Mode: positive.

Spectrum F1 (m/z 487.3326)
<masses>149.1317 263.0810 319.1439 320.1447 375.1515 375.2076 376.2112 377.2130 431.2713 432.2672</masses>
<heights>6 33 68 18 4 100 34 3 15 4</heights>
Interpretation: Tentative composition C30H48O3P+. A better scan would help confirm this. RT 8.6 min.

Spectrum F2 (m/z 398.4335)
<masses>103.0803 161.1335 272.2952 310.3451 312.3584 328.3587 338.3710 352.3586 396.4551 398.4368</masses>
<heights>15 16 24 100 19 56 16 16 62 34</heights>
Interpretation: Tentative composition C26H56NO+. A better scan would help confirm this. RT 9.3 min.

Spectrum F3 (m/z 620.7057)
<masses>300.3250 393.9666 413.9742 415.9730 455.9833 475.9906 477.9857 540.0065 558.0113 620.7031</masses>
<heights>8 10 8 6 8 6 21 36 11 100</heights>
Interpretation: Reads as inorganic or metal-containing ion. Confidence 0.80. RT 9.8 min.

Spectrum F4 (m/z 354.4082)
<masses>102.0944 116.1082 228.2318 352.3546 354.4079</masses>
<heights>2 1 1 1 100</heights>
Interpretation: Tentative composition C24H52N+. A better scan would help confirm this. RT 9.0 min.

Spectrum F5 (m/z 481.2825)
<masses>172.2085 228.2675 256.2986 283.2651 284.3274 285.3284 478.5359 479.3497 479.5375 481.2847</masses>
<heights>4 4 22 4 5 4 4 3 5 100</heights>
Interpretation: Composition C28H43NaO3P+; not identified further. This ion alone may not settle the call. RT 8.5 min.

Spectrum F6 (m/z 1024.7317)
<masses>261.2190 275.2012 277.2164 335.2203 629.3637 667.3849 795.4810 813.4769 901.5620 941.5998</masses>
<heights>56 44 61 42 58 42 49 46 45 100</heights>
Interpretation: No confident match or formula. RT 8.7 min.

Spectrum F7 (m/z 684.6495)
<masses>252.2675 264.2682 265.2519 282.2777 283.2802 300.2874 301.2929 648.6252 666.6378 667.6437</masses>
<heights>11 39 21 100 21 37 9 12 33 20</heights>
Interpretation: Tentative composition C42H86NO5+. A better scan would help confirm this. RT 9.2 min.

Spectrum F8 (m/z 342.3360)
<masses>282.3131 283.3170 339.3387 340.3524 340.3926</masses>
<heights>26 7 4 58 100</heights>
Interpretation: Tentative composition C21H44NO2+. Some main peaks are unassigned, so the spectrum may be mixed. RT 9.0 min.

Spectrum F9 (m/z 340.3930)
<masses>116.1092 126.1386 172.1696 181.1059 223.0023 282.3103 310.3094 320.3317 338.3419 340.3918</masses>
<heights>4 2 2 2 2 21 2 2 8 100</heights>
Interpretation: Tentative composition C23H50N+. A better scan would help confirm this. RT 9.0 min.

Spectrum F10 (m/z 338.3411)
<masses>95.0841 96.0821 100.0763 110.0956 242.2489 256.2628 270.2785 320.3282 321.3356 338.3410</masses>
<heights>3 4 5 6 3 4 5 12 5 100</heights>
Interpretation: Fragment formulas: 270.2785 C17H36NO+, 256.2628 C16H34NO+, 110.0956 C7H12N+, 100.0763 C5H10NO+. Tentative composition C22H44NO+. RT 9.1 min.

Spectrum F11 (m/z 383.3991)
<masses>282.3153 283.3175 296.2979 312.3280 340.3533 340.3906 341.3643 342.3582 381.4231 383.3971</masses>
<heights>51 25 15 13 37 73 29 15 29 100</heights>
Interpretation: Tentative composition C24H51N2O+. A better scan would help confirm this. RT 9.5 min.

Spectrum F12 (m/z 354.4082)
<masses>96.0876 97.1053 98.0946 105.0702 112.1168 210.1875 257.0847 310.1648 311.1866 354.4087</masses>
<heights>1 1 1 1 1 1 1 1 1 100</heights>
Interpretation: Tentative composition C24H52N+. RT 9.6 min.

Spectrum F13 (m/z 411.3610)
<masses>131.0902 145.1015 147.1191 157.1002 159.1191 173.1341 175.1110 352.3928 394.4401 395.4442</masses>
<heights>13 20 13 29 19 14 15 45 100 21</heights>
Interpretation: Tentative composition C29H47O+. This ion alone may not settle the call. Some main peaks are unassigned, so the spectrum may be mixed. RT 8.7 min.

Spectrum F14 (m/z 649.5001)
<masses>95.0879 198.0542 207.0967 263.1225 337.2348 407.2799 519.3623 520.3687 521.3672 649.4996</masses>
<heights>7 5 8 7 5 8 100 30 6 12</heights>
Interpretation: Tentative composition C37H70NaO7+. A better scan would help confirm this. RT 9.4 min.

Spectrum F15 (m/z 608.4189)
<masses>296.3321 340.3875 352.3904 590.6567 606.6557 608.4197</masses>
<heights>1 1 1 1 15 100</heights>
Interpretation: Tentative composition C36H60NNaO3P+. This ion alone may not settle the call. RT 9.7 min.

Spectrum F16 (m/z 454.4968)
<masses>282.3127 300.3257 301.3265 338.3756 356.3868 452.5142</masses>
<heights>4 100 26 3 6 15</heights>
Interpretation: Tentative composition C30H64NO+. Confidence 0.81. RT 9.6 min.

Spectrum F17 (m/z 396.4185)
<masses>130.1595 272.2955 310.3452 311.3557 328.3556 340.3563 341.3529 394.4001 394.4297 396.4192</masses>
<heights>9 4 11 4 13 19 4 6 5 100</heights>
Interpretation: Peaks explained: 340.3563 C22H46NO+, 130.1595 C8H20N+. Tentative composition C26H54NO+. RT 9.8 min.

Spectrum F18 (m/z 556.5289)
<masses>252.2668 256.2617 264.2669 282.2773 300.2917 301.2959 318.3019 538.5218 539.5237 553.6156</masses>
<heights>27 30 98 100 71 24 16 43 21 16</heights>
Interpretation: Tentative composition C34H70NO4+. A better scan would help confirm this. RT 9.5 min.

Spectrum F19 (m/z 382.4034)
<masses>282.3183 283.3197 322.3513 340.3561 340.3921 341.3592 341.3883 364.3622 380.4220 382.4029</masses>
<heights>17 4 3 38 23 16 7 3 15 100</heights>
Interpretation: Tentative composition C25H52NO+. A better scan would help confirm this. Confidence 0.84. RT 9.5 min.

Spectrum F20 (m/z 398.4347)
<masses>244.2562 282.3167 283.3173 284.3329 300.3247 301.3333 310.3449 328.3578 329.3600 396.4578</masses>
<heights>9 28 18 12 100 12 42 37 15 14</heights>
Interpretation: Tentative composition C26H56NO+. A better scan would help confirm this. Confidence 0.77. RT 9.9 min.

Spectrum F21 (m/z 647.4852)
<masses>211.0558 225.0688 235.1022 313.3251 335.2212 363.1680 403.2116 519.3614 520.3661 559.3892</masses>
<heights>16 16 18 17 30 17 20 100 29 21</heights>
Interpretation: No annotation. RT 9.2 min.

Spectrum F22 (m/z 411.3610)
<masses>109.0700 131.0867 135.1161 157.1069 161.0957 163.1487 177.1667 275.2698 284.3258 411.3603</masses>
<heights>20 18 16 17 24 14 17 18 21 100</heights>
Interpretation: Assigned ions: 163.1487 C12H19+, 161.0957 C11H13O+, 135.1161 C10H15+. Tentative composition C29H47O+. RT 9.6 min.

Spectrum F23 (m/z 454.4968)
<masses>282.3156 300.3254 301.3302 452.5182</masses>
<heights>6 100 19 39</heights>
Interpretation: Main product ions: 300.3254 C19H42NO+, 282.3156 C19H40N+. Tentative composition C30H64NO+. Confidence 0.81. RT 8.8 min.

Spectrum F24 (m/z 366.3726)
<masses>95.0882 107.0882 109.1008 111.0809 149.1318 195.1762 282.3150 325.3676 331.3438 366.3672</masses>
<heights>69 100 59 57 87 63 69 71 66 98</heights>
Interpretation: Small ions: 149.1318 C11H17+, 111.0809 C7H11O+, 109.1008 C8H13+. RT 8.9 min.

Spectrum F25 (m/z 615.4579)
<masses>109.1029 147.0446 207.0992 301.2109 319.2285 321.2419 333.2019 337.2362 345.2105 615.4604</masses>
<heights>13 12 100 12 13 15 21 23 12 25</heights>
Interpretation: Main product ions: 319.2285 C20H31O3+, 207.0992 C10H16NaO3+, 147.0446 C9H7O2+. Tentative composition C36H64NaO6+. Confidence 0.69. RT 8.8 min.

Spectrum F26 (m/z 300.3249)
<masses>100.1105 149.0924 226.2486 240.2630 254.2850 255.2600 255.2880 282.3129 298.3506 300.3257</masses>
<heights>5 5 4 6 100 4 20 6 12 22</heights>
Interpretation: Tentative composition C19H42NO+. Possibly formed in the source. Confidence 0.69. RT 9.4 min.

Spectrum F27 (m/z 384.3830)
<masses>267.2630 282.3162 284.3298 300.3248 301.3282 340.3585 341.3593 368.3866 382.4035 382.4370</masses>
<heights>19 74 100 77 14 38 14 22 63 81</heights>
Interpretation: Tentative composition C24H50NO2+. A better scan would help confirm this. Confidence 0.82. RT 9.3 min.

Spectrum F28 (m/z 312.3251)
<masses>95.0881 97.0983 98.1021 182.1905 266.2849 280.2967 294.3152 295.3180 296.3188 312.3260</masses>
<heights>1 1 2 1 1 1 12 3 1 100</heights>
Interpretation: Fragment formulas: 294.3152 C20H40N+, 266.2849 C18H36N+. C20H42NO+; most likely C20H41NO as [M+H]+. No structure assigned. Confidence 0.78. RT 9.0 min.

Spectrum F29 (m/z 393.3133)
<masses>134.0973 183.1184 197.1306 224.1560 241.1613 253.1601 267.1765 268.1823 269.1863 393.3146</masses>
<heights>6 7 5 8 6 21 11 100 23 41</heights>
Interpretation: Tentative composition C28H41O+. A better scan would help confirm this. Confidence 0.75. RT 9.0 min.
Possible structures (probability): 1alpha,25-dihydroxyvitamin D2, C=C1C(=CC=C2CCCC3(C)C2CCC3C(C)C=CC(C)C(C)(C)O)CC(O)CC1O as [M+H-2H2O]+: 14%; ergosta-7,9(11),22-trien-3beta,5beta,6beta-triol, CC(C)C(C)C=CC(C)C1CCC2C3=CC(O)C4(O)CC(O)CCC4(C)C3=CCC21C as [M+H-2H2O]+: 4%; C=C(C=CC(C)C1CCC2C3=CC=C4CCCCC4(C)C3CCC21C)C(C)C=O as [M+H]+: 3%; none of these: 79%

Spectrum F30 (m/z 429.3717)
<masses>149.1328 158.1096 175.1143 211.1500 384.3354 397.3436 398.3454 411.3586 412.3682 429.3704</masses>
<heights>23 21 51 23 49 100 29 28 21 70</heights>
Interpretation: C29H49O2+; most likely C29H48O2 as [M+H]+. No structure assigned. RT 8.6 min.

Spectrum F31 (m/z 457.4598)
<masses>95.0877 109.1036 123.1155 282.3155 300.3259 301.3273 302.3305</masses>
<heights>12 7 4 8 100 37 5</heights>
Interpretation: Tentative composition C29H61O3+. A better scan would help confirm this. Some main peaks are unassigned, so the spectrum may be mixed. RT 9.0 min.

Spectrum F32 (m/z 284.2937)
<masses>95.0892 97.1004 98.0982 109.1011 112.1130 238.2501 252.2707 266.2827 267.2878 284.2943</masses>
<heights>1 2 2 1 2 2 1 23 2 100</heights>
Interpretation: Tentative composition C18H38NO+. A better scan would help confirm this. RT 8.5 min.

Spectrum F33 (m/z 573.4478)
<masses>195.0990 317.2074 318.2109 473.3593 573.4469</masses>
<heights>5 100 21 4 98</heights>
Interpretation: Fragments: 473.3593 C28H50NaO4+, 317.2074 C18H30NaO3+, 195.0990 C9H16NaO3+. Tentative composition C34H62NaO5+. Confidence 0.76. RT 9.4 min.

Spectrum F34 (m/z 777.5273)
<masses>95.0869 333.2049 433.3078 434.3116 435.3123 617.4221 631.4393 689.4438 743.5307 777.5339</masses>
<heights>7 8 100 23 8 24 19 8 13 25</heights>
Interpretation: Tentative composition C43H78KO9+. This ion alone may not settle the call. Confidence 0.53. RT 9.3 min.

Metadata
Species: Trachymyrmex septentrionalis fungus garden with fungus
Acquired on: maXis
This injection: extract: dichloromethane-methanol 2:1; material: fungus garden; strain: JKS1884; method: C18 reverse phase, ESI positive, maXis Q-TOF
Study: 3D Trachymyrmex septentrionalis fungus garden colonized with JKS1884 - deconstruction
